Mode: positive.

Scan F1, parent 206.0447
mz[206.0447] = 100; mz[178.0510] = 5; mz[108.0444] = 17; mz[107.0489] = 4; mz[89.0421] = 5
Ion C10H8NO4+, likely [M+H]+ of C10H7NO4; structure open. A better scan would help confirm this. Confidence 0.73. It comes off at 37 s.
Possible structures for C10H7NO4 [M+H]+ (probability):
xanthurenic acid, O=C(O)c1cc(O)c2cccc(O)c2n1 21%
6-hydroxykynurenic acid, O=C(O)c1cc(=O)c2cc(O)ccc2[nH]1 6%
(8-hydroxy-4-oxo-1H-quinolin-2-yl) formate, O=COc1cc(=O)c2cccc(O)c2[nH]1 6%
something else 67%
Annotated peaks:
206.0447 C10H8NO4+ (precursor)
108.0444 C6H6NO+ (loss of C4H2O3)
107.0489 C7H7O+ (loss of C3HNO3)

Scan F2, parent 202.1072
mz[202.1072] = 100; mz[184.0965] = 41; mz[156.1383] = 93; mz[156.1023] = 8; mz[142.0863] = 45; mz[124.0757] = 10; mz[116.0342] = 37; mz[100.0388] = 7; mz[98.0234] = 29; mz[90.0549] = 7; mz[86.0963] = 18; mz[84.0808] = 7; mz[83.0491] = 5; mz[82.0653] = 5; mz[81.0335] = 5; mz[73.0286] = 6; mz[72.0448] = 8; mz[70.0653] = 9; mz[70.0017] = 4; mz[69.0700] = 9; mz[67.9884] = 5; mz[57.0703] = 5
[M+H-H2O]+ of C9H17NO5, probably pantothenic acid, CC(C)(CO)C(O)C(=O)NCCC(=O)O. Likely class: Organooxygen compounds. Confidence 0.81. It comes off at 36 s.
Possible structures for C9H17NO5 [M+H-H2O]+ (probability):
pantothenic acid, CC(C)(CO)C(O)C(=O)NCCC(=O)O 81%
something else 19%
Annotated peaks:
202.1072 C9H16NO4+ (precursor)
184.0965 C9H14NO3+ (loss of H2O)
156.1023 C8H14NO2+ (loss of CH2O2)
142.0863 C7H12NO2+ (loss of C2H4O2)
124.0757 C7H10NO+ (loss of C2H6O3)
116.0342 C4H6NO3+ (loss of C5H10O)
100.0388 C4H6NO2+
98.0234 C4H4NO2+
90.0549 C3H8NO2+
86.0963 C5H12N+
84.0808 C5H10N+
83.0491 C5H7O+
82.0653 C5H8N+
81.0335 C5H5O+
73.0286 C3H5O2+
72.0448 C3H6NO+
70.0653 C4H8N+
69.0700 C5H9+
57.0703 C4H9+

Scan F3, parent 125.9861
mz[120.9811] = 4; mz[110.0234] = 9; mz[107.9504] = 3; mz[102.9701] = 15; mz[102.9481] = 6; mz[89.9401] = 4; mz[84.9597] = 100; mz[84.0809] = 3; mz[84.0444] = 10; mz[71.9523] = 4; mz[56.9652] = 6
Probably not a sample metabolite as such: calcium adduct ion, CaC3H4NO2+. Confidence 0.65. It comes off at 34 s.

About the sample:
Sample origin: Rattus
Instrument: Q Exactive
Study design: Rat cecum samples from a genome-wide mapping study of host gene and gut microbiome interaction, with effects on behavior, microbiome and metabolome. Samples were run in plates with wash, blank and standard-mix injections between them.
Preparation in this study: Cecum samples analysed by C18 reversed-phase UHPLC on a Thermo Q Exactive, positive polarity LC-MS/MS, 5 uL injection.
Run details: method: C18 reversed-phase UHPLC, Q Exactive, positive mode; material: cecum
Project: SEED - Rat Cecum
Keywords: SEED, CMI, rat, cecum
